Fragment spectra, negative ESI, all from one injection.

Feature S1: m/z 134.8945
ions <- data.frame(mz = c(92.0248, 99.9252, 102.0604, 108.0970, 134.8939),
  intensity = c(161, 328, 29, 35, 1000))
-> Reads as inorganic or metal-containing ion. This scan alone may not settle the call. It comes off at 9.4 min. Collision energy 35.

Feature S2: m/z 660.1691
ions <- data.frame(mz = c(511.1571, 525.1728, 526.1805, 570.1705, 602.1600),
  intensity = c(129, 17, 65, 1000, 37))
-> Candidate ion formulas, none certain: C27H35NO16P-, score 0.32. It comes off at 9.3 min. Collision energy 35.

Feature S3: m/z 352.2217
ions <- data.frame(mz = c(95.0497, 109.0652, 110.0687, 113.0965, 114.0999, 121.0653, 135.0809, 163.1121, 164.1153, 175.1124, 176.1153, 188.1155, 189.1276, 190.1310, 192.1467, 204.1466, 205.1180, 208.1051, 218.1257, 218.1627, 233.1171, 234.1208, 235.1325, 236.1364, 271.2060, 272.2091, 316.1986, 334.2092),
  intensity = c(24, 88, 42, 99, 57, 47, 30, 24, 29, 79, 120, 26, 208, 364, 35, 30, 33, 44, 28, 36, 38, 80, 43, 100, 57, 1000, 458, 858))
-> The ion is C20H31O5-. What was isolated is the M+1 isotope of that ion. It comes off at 9.4 min. Collision energy 35.

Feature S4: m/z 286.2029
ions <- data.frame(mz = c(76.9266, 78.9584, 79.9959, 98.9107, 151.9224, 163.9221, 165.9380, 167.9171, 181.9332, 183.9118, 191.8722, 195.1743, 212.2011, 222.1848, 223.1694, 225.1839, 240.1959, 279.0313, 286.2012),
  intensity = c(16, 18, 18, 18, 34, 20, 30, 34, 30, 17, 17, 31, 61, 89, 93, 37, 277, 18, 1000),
  annotation = c(NA, NA, NA, NA, NA, NA, NA, NA, NA, NA, NA, "C13H23O- (loss of C2H5NO3)", "C13H26NO- (loss of C2H2O3)", "C14H24NO- (loss of CH2O2 + H2O)", "C14H23O2- (loss of CH5NO2)", "C14H25O2- (loss of CH3NO2)", "C14H26NO2- (loss of CH2O2)", NA, "precursor"))
-> Tentative composition C15H28NO4-. This scan alone may not settle the call. It comes off at 9.4 min. Collision energy 35.

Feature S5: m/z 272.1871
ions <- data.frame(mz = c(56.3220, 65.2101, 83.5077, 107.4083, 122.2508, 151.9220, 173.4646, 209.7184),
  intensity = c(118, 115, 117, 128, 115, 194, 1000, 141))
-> The ion is C14H26NO4-. This scan alone may not settle the call. Some main peaks are unassigned, so the spectrum may be mixed. It comes off at 9.4 min. Collision energy 35.

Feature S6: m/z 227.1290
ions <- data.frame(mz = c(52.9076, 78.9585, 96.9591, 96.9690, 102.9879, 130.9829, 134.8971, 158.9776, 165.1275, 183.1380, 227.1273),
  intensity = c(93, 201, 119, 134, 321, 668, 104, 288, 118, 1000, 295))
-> Tentatively the lipid FA 12:2;O2 (C12H20O4, [M-H]-). Some main peaks are unassigned, so the spectrum may be mixed. It comes off at 9.4 min. Collision energy 35.

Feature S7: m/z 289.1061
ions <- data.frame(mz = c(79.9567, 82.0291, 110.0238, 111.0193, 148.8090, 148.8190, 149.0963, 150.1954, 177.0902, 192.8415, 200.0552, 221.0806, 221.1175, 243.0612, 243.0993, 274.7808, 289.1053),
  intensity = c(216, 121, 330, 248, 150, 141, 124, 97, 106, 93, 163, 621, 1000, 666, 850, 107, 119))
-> Precursor loses CH2O2 to 243.0993. It comes off at 9.3 min. Collision energy 35.

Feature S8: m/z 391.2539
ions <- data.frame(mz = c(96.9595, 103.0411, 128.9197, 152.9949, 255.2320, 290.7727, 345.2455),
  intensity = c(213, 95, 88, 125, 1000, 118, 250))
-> Tentative composition C19H36NO7-. What was isolated is the M+1 isotope of that ion. It comes off at 9.4 min. Collision energy 35.

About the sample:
Source: Homo sapiens
MS platform: Thermo Fusion Tribrid Orbitrap
Sample metadata: clinical group: ulcerative colitis; treatment: before FMT-AID; material: colon biopsy; chromatography: Reversed phase; ACQUITY UPLC CSH C18 (100 x 1 mm, 1.7 um); sample source: Biopsy
Project: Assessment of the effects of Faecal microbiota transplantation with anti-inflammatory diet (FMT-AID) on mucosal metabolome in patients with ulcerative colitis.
